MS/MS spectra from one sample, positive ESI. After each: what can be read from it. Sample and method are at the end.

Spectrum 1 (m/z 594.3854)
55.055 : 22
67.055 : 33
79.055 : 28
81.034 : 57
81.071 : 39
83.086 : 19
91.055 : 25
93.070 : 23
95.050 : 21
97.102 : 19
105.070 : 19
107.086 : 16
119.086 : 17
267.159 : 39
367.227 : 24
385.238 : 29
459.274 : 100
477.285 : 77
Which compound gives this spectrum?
By mass alone: 119.086 C9H11+, 105.070 C8H9+, 93.070 C7H9+, 91.055 C7H7+. Possible markers: 91.055 (benzyl or tropylium). Collision energy 27.5.

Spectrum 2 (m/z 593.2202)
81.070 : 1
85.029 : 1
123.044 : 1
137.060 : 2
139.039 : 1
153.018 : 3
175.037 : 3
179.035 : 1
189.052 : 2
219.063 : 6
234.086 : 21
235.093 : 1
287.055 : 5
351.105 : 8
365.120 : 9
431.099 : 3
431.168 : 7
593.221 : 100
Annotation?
[M+Na]+ of C27H38O13; a weak lead is COc1cc(C(O)C(CO)Oc2c(OC)cc(CCCO)cc2OC)ccc1OC1OC(CO)C(O)C(O)C1O or something close to it. Likely class: Lignan glycosides. Collision energy 27.5.
Peak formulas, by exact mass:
- m/z 81.070 C6H9+
- m/z 85.029 C4H5O2+
- m/z 123.044 C7H7O2+
- m/z 137.060 C8H9O2+
- m/z 153.018 C7H5O4+
- m/z 175.037 C8H8NaO3+
- m/z 179.035 C9H7O4+
- m/z 189.052 C9H10NaO3+
- m/z 219.063 C10H12NaO4+
- m/z 234.086 C11H15NaO4+•
- m/z 287.055 C15H11O6+
- m/z 351.105 C15H20NaO8+
- m/z 365.120 C16H22NaO8+
- m/z 431.168 C21H28NaO8+
- m/z 593.221 C27H38NaO13+ (precursor)
Candidates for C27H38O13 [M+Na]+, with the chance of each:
- COc1cc(C(O)C(CO)Oc2c(OC)cc(CCCO)cc2OC)ccc1OC1OC(CO)C(O)C(O)C1O 0.22
- none of these 0.78

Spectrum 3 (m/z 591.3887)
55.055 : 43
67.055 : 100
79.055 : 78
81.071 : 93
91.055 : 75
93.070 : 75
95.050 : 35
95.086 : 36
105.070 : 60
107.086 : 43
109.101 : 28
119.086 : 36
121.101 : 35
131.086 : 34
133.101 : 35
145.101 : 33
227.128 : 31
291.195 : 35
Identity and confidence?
C34H55O8+; most likely C34H54O8 as [M+H]+. No structure assigned. Collision energy 27.5.
Peak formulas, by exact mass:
- m/z 55.055 C4H7+
- m/z 67.055 C5H7+
- m/z 79.055 C6H7+
- m/z 81.071 C6H9+
- m/z 91.055 C7H7+
- m/z 93.070 C7H9+
- m/z 95.050 C6H7O+
- m/z 95.086 C7H11+
- m/z 105.070 C8H9+
- m/z 107.086 C8H11+
- m/z 109.101 C8H13+
- m/z 119.086 C9H11+
- m/z 121.101 C9H13+
- m/z 131.086 C10H11+
- m/z 133.101 C10H13+
- m/z 145.101 C11H13+
- m/z 227.128 C12H19O4+
- m/z 291.195 C18H27O3+

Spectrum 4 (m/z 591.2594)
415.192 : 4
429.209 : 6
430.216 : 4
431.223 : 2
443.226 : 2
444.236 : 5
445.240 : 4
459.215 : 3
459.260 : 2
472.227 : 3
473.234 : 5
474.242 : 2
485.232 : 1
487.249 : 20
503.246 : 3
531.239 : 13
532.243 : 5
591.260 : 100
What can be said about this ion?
Tentative composition C35H35N4O5+. Collision energy 27.5.
Peak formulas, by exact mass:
- m/z 415.192 C28H23N4+
- m/z 429.209 C31H27NO+•
- m/z 430.216 C31H28NO+
- m/z 431.223 C29H27N4+
- m/z 445.240 C30H29N4+
- m/z 459.215 C27H29N3O4+•
- m/z 472.227 C33H30NO2+
- m/z 473.234 C31H29N4O+
- m/z 474.242 C33H32NO2+
- m/z 485.232 C31H33O5+
- m/z 531.239 C33H31N4O3+ loss of C2H4O2
- m/z 591.260 C35H35N4O5+ (precursor)
Candidates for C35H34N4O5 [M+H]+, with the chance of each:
- C=CC1=C(C)C2=NC1=CC1=NC(=Cc3[nH]c(c(=C(O)CC(=O)OC)c3C)=CC3=NC(=C2)C(C)=C3CCC(=O)O)C(C=C)=C1C 0.07
- C=Cc1c(C)c2cc3nc(c4c5nc(cc6[nH]c(cc1[nH]2)c(C)c6CC)C(C)=C5C(=O)OC(=O)C4)C1(CC1CC(=O)O)C3C 0.05
- none of these 0.88

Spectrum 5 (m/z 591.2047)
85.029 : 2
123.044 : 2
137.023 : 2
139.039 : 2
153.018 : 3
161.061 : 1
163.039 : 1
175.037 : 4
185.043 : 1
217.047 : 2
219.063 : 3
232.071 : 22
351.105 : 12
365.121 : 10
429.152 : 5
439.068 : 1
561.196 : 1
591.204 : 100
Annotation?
[M+Na]+ of C27H36O13; a weak lead is Citrusin B, COc1cc(C(O)C(CO)Oc2c(OC)cc(C=CCO)cc2OC)ccc1OC1OC(CO)C(O)C(O)C1O or something close to it. Likely class: Lignan glycosides. Collision energy 27.5.
Peak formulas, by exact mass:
- m/z 85.029 C4H5O2+
- m/z 123.044 C7H7O2+
- m/z 137.023 C7H5O3+
- m/z 139.039 C7H7O3+
- m/z 153.018 C7H5O4+
- m/z 161.061 C10H9O2+
- m/z 163.039 C9H7O3+
- m/z 175.037 C8H8NaO3+
- m/z 185.043 C6H10NaO5+
- m/z 217.047 C10H10NaO4+
- m/z 219.063 C10H12NaO4+
- m/z 232.071 C11H13NaO4+•
- m/z 351.105 C15H20NaO8+
- m/z 365.121 C16H22NaO8+
- m/z 429.152 C21H26NaO8+
- m/z 561.196 C26H34NaO12+ loss of CH2O
- m/z 591.204 C27H36NaO13+ (precursor)
Candidates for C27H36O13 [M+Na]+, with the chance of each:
- Citrusin B, COc1cc(C(O)C(CO)Oc2c(OC)cc(C=CCO)cc2OC)ccc1OC1OC(CO)C(O)C(O)C1O 0.57
- none of these 0.43

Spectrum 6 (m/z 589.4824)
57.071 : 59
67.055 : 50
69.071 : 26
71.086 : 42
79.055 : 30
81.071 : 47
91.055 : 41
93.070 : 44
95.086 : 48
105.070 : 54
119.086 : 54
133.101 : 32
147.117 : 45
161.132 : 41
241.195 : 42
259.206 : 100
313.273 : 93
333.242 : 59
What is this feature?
C37H65O5+; most likely C37H64O5 as [M+H]+. No structure assigned. Collision energy 27.5.
Peak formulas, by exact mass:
- m/z 57.071 C4H9+
- m/z 67.055 C5H7+
- m/z 69.071 C5H9+
- m/z 71.086 C5H11+
- m/z 79.055 C6H7+
- m/z 81.071 C6H9+
- m/z 91.055 C7H7+
- m/z 93.070 C7H9+
- m/z 95.086 C7H11+
- m/z 105.070 C8H9+
- m/z 119.086 C9H11+
- m/z 133.101 C10H13+
- m/z 147.117 C11H15+
- m/z 161.132 C12H17+
- m/z 241.195 C18H25+
- m/z 259.206 C18H27O+
- m/z 313.273 C19H37O3+
- m/z 333.242 C21H33O3+

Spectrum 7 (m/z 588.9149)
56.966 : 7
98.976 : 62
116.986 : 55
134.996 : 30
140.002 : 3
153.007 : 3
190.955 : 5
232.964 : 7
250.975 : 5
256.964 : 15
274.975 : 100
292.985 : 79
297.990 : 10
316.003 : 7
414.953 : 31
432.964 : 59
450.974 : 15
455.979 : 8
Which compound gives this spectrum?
Reads as inorganic or metal-containing ion. Collision energy 27.5.

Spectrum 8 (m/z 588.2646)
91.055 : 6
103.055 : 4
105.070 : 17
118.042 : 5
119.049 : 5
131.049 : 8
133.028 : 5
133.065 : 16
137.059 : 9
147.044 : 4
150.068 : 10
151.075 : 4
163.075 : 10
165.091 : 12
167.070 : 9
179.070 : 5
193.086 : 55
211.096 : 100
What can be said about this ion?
[M+NH4]+ of C27H38O13; a weak lead is COc1cc(C(O)C(CO)Oc2c(OC)cc(CCCO)cc2OC)ccc1OC1OC(CO)C(O)C(O)C1O or something close to it. Likely class: Lignan glycosides. Collision energy 27.5.
Peak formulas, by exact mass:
- m/z 91.055 C7H7+
- m/z 103.055 C8H7+
- m/z 105.070 C8H9+
- m/z 119.049 C8H7O+
- m/z 131.049 C9H7O+
- m/z 133.028 C8H5O2+
- m/z 133.065 C9H9O+
- m/z 137.059 C8H9O2+
- m/z 147.044 C9H7O2+
- m/z 150.068 C9H10O2+•
- m/z 151.075 C9H11O2+
- m/z 163.075 C10H11O2+
- m/z 165.091 C10H13O2+
- m/z 167.070 C9H11O3+
- m/z 179.070 C10H11O3+
- m/z 193.086 C11H13O3+
- m/z 211.096 C11H15O4+

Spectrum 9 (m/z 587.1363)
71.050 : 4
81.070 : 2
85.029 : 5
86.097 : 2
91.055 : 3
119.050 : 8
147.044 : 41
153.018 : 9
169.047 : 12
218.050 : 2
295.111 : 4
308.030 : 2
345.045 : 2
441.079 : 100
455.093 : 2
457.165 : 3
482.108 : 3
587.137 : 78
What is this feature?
C26H28NaO14+; most likely C26H28O14 as [M+Na]+. No structure assigned. Collision energy 27.5.
Peak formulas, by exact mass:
- m/z 71.050 C4H7O+
- m/z 85.029 C4H5O2+
- m/z 119.050 C8H7O+
- m/z 147.044 C9H7O2+
- m/z 153.018 C7H5O4+
- m/z 169.047 C6H10NaO4+
- m/z 295.111 C22H15O+
- m/z 441.079 C20H18NaO10+
- m/z 587.137 C26H28NaO14+ (precursor)
Candidates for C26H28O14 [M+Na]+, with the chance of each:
- Kaempferol 3-rhamnoside 4'-xyloside, CC1OC(Oc2c(-c3ccc(OC4OCC(O)C(O)C4O)cc3)oc3cc(O)cc(O)c3c2=O)C(O)C(O)C1O 0.16
- CC1OC(Oc2c(-c3ccc(O)cc3)oc3cc(OC4OCC(O)C(O)C4O)cc(O)c3c2=O)C(O)C(O)C1O 0.05
- CC1OC(Oc2c(-c3ccc(O)cc3)oc3cc(OC4OC(CO)C(O)C4O)cc(O)c3c2=O)C(O)C(O)C1O 0.04
- none of these 0.75

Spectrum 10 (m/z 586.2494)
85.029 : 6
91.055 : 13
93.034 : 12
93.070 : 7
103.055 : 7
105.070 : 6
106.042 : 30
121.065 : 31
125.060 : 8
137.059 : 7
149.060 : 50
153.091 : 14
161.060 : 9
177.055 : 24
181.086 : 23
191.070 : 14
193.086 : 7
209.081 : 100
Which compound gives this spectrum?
[M+NH4]+ of C27H36O13; a weak lead is Citrusin B, COc1cc(C(O)C(CO)Oc2c(OC)cc(C=CCO)cc2OC)ccc1OC1OC(CO)C(O)C(O)C1O or something close to it. Collision energy 27.5.
Peak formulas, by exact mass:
- m/z 85.029 C4H5O2+
- m/z 91.055 C7H7+
- m/z 93.034 C6H5O+
- m/z 93.070 C7H9+
- m/z 103.055 C8H7+
- m/z 105.070 C8H9+
- m/z 106.042 C7H6O+•
- m/z 121.065 C8H9O+
- m/z 125.060 C7H9O2+
- m/z 137.059 C8H9O2+
- m/z 149.060 C9H9O2+
- m/z 153.091 C9H13O2+
- m/z 161.060 C10H9O2+
- m/z 177.055 C10H9O3+
- m/z 181.086 C10H13O3+
- m/z 191.070 C11H11O3+
- m/z 193.086 C11H13O3+
- m/z 209.081 C11H13O4+
Candidates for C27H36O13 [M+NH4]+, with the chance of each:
- Citrusin B, COc1cc(C(O)C(CO)Oc2c(OC)cc(C=CCO)cc2OC)ccc1OC1OC(CO)C(O)C(O)C1O 0.29
- Guaiacylglycerol beta-sinapyl ether 7-O-glucoside, COc1cc(C(OC2OC(CO)C(O)C(O)C2O)C(CO)Oc2c(OC)cc(C=CCO)cc2OC)ccc1O 0.11
- COc1cc(C(O)C(CO)Oc2c(OC)cc(C=CCOC3OC(CO)C(O)C(O)C3O)cc2OC)ccc1O 0.03
- none of these 0.57

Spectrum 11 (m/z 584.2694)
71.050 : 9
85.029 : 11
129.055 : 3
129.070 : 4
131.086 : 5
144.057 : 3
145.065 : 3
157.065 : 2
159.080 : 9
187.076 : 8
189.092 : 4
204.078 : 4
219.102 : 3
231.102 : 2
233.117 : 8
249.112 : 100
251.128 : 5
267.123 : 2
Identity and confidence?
[M+NH4]+ of C28H38O12; a weak lead is COc1cc(C2c3c(cc(OC)c(O)c3OC)CC(CO)C2COC2OC(C)C(O)C(O)C2O)cc(OC)c1O or something close to it. Likely class: Lignan glycosides. Collision energy 27.5.
Peak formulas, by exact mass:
- m/z 71.050 C4H7O+
- m/z 85.029 C4H5O2+
- m/z 131.086 C10H11+
- m/z 159.080 C11H11O+
- m/z 187.076 C12H11O2+
- m/z 233.117 C14H17O3+
- m/z 249.112 C14H17O4+
- m/z 251.128 C14H19O4+
Candidates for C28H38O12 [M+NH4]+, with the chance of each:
- COc1cc(C2c3c(cc(OC)c(O)c3OC)CC(CO)C2COC2OC(C)C(O)C(O)C2O)cc(OC)c1O 0.14
- COc1cc(C2c3c(cc(OC)c(O)c3OC)CC(COC3OC(C)C(O)C(O)C3O)C2CO)cc(OC)c1O 0.10
- none of these 0.76

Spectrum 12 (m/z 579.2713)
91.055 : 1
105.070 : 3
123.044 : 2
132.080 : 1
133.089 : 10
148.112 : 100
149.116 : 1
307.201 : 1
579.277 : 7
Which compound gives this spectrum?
By mass alone: 148.112 C10H14N+. Collision energy 27.5.

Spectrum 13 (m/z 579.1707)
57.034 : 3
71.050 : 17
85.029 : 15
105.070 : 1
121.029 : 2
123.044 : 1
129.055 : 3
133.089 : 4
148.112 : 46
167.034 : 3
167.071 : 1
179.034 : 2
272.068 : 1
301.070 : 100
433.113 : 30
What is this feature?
[M+H]+ of C27H30O14; a weak lead is COc1ccc(-c2oc3cc(OC4OCC(O)C(O)C4O)cc(O)c3c(=O)c2OC2OC(C)C(O)C(O)C2O)cc1 or something close to it. Likely class: Flavonoids. Collision energy 27.5.
Peak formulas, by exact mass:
- m/z 71.050 C4H7O+
- m/z 85.029 C4H5O2+
- m/z 301.070 C16H13O6+
- m/z 433.113 C21H21O10+

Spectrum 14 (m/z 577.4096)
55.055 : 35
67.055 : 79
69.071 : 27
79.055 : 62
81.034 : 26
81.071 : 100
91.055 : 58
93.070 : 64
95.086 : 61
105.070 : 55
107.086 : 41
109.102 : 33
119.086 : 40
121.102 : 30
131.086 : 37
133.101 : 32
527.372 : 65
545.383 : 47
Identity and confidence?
C34H57O7+; most likely C34H56O7 as [M+H]+. No structure assigned. Collision energy 27.5.
Peak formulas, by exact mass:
- m/z 55.055 C4H7+
- m/z 67.055 C5H7+
- m/z 69.071 C5H9+
- m/z 79.055 C6H7+
- m/z 81.034 C5H5O+
- m/z 81.071 C6H9+
- m/z 91.055 C7H7+
- m/z 93.070 C7H9+
- m/z 95.086 C7H11+
- m/z 105.070 C8H9+
- m/z 107.086 C8H11+
- m/z 109.102 C8H13+
- m/z 119.086 C9H11+
- m/z 121.102 C9H13+
- m/z 131.086 C10H11+
- m/z 133.101 C10H13+
- m/z 527.372 C33H51O5+ loss of CH6O2
- m/z 545.383 C33H53O6+ loss of CH4O

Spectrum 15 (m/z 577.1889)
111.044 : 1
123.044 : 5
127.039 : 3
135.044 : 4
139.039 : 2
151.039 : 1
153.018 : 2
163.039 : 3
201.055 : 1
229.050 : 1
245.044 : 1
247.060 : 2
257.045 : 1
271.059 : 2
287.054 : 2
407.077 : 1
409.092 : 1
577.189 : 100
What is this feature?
C26H34NaO13+; most likely C26H34O13 as [M+Na]+. No structure assigned. Collision energy 27.5.
Peak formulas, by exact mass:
- m/z 111.044 C6H7O2+
- m/z 123.044 C7H7O2+
- m/z 127.039 C6H7O3+
- m/z 135.044 C8H7O2+
- m/z 139.039 C7H7O3+
- m/z 151.039 C8H7O3+
- m/z 153.018 C7H5O4+
- m/z 163.039 C9H7O3+
- m/z 201.055 C12H9O3+
- m/z 229.050 C13H9O4+
- m/z 245.044 C13H9O5+
- m/z 247.060 C13H11O5+
- m/z 257.045 C14H9O5+
- m/z 271.059 C15H11O5+
- m/z 287.054 C15H11O6+
- m/z 577.189 C26H34NaO13+ (precursor)

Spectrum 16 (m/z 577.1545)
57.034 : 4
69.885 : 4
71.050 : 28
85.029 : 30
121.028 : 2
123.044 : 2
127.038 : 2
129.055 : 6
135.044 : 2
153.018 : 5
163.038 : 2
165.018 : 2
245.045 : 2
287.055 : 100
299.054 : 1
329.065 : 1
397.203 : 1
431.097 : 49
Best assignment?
C27H29O14+; most likely C27H28O14 as [M+H]+. No structure assigned. Likely class: Flavonoids. Collision energy 27.5.
Peak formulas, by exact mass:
- m/z 57.034 C3H5O+
- m/z 71.050 C4H7O+
- m/z 85.029 C4H5O2+
- m/z 129.055 C6H9O3+
- m/z 153.018 C7H5O4+
- m/z 287.055 C15H11O6+
- m/z 431.097 C21H19O10+

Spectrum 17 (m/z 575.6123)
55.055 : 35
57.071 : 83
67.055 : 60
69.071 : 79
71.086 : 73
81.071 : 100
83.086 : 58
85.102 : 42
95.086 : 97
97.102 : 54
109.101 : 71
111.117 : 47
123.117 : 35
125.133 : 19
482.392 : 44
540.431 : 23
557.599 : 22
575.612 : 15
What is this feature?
Tentative composition C40H79O+. Collision energy 27.5.
Peak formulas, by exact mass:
- m/z 55.055 C4H7+
- m/z 57.071 C4H9+
- m/z 67.055 C5H7+
- m/z 69.071 C5H9+
- m/z 71.086 C5H11+
- m/z 81.071 C6H9+
- m/z 83.086 C6H11+
- m/z 85.102 C6H13+
- m/z 95.086 C7H11+
- m/z 97.102 C7H13+
- m/z 109.101 C8H13+
- m/z 111.117 C8H15+
- m/z 123.117 C9H15+
- m/z 125.133 C9H17+
- m/z 575.612 C40H79O+ (precursor)

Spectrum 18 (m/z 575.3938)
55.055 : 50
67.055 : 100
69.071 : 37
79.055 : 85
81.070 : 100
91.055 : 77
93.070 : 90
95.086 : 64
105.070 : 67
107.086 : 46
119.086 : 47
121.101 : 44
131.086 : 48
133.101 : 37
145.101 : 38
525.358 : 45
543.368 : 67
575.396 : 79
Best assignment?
C34H55O7+; most likely C34H54O7 as [M+H]+. No structure assigned. Collision energy 27.5.
Peak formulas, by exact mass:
- m/z 55.055 C4H7+
- m/z 67.055 C5H7+
- m/z 69.071 C5H9+
- m/z 79.055 C6H7+
- m/z 81.070 C6H9+
- m/z 91.055 C7H7+
- m/z 93.070 C7H9+
- m/z 95.086 C7H11+
- m/z 105.070 C8H9+
- m/z 107.086 C8H11+
- m/z 119.086 C9H11+
- m/z 121.101 C9H13+
- m/z 131.086 C10H11+
- m/z 133.101 C10H13+
- m/z 145.101 C11H13+
- m/z 525.358 C33H49O5+ loss of CH6O2
- m/z 543.368 C33H51O6+ loss of CH4O
- m/z 575.396 C34H55O7+ (precursor)

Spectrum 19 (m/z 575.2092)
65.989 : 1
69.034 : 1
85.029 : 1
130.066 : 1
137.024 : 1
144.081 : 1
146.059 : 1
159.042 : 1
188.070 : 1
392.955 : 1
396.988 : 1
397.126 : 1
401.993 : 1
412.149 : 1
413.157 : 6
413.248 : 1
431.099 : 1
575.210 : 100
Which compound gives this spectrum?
Tentative composition C27H36NaO12+. Collision energy 27.5.
Peak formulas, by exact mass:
- m/z 69.034 C4H5O+
- m/z 85.029 C4H5O2+
- m/z 137.024 C7H5O3+
- m/z 159.042 C8H8NaO2+
- m/z 397.126 C20H22NaO7+
- m/z 412.149 C21H25NaO7+•
- m/z 413.157 C21H26NaO7+
- m/z 575.210 C27H36NaO12+ (precursor)
Candidates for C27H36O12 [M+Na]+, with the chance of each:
- COc1cc(C2Oc3c(OC)cc(CCCO)cc3C2CO)cc(OC)c1OC1OC(CO)C(O)C(O)C1O 0.13
- none of these 0.87

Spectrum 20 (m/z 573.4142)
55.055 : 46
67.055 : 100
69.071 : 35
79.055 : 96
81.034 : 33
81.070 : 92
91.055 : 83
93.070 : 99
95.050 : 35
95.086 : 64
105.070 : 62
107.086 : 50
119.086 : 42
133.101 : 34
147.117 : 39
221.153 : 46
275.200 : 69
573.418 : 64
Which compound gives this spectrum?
By mass alone: 147.117 C11H15+, 133.101 C10H13+, 119.086 C9H11+, 107.086 C8H11+, 105.070 C8H9+, 95.086 C7H11+, 91.055 C7H7+. Possible markers: 91.055 (benzyl or tropylium). Collision energy 27.5.

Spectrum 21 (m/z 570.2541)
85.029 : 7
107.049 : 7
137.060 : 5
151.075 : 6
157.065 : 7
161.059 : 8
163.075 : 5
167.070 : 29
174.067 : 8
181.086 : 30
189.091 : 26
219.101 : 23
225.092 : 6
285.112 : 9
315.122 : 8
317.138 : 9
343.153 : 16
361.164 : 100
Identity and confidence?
[M+NH4]+ of C27H36O12; a weak lead is COc1cc(C2Oc3c(OC)cc(CCCO)cc3C2COC2OC(CO)C(O)C(O)C2O)cc(OC)c1O or something close to it. Likely class: 2-arylbenzofuran flavonoids. Collision energy 27.5.
Peak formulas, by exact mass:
- m/z 85.029 C4H5O2+
- m/z 107.049 C7H7O+
- m/z 137.060 C8H9O2+
- m/z 151.075 C9H11O2+
- m/z 157.065 C11H9O+
- m/z 161.059 C10H9O2+
- m/z 163.075 C10H11O2+
- m/z 167.070 C9H11O3+
- m/z 181.086 C10H13O3+
- m/z 189.091 C12H13O2+
- m/z 219.101 C13H15O3+
- m/z 225.092 C15H13O2+
- m/z 285.112 C17H17O4+
- m/z 315.122 C18H19O5+
- m/z 317.138 C18H21O5+
- m/z 343.153 C20H23O5+
- m/z 361.164 C20H25O6+
Candidates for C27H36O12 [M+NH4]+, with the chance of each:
- COc1cc(C2Oc3c(OC)cc(CCCO)cc3C2COC2OC(CO)C(O)C(O)C2O)cc(OC)c1O 0.29
- none of these 0.71

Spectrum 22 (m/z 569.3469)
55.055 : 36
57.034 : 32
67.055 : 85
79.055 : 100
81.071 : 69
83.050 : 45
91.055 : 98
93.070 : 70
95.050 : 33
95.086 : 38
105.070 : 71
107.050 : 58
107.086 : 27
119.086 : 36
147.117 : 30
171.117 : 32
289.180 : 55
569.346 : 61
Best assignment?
Tentative composition C34H49O7+. Collision energy 27.5.
Peak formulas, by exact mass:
- m/z 55.055 C4H7+
- m/z 57.034 C3H5O+
- m/z 67.055 C5H7+
- m/z 79.055 C6H7+
- m/z 81.071 C6H9+
- m/z 83.050 C5H7O+
- m/z 91.055 C7H7+
- m/z 93.070 C7H9+
- m/z 95.050 C6H7O+
- m/z 95.086 C7H11+
- m/z 105.070 C8H9+
- m/z 107.050 C7H7O+
- m/z 107.086 C8H11+
- m/z 119.086 C9H11+
- m/z 147.117 C11H15+
- m/z 171.117 C13H15+
- m/z 289.180 C18H25O3+
- m/z 569.346 C34H49O7+ (precursor)

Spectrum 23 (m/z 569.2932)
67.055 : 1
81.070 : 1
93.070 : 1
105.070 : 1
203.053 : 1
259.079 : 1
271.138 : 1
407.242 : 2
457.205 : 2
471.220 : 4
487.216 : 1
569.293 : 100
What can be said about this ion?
C27H46NaO11+; most likely C27H46O11 as [M+Na]+. No structure assigned. Collision energy 27.5.
Peak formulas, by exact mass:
- m/z 67.055 C5H7+
- m/z 81.070 C6H9+
- m/z 93.070 C7H9+
- m/z 105.070 C8H9+
- m/z 203.053 C6H12NaO6+
- m/z 259.079 C9H16NaO7+
- m/z 271.138 C10H23O8+
- m/z 407.242 C23H35O6+
- m/z 457.205 C20H34NaO10+
- m/z 471.220 C21H36NaO10+ loss of C6H10O
- m/z 569.293 C27H46NaO11+ (precursor)

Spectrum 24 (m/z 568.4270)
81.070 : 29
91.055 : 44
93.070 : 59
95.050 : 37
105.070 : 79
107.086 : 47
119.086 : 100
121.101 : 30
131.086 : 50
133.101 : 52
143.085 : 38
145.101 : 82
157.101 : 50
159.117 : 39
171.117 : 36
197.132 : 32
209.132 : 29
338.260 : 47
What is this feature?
By mass alone: 171.117 C13H15+, 159.117 C12H15+, 157.101 C12H13+, 145.101 C11H13+, 143.085 C11H11+, 133.101 C10H13+, 131.086 C10H11+, 121.101 C9H13+, 119.086 C9H11+, 107.086 C8H11+, 105.070 C8H9+, 95.050 C6H7O+, 91.055 C7H7+. Possible markers: 91.055 (benzyl or tropylium). Collision energy 27.5.

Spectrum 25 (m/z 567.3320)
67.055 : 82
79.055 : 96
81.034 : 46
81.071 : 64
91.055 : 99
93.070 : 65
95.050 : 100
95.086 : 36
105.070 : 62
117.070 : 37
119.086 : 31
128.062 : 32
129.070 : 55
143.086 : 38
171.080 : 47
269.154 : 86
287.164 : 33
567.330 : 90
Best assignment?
By mass alone: 143.086 C11H11+, 129.070 C10H9+, 119.086 C9H11+, 117.070 C9H9+, 105.070 C8H9+. Collision energy 27.5.

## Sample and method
Study organism: Cheniella glauca
Mass spectrometer: Q Exactive
Data set: Reference metabolome of Cheniella glauca, several tissues, redundant spectra removed
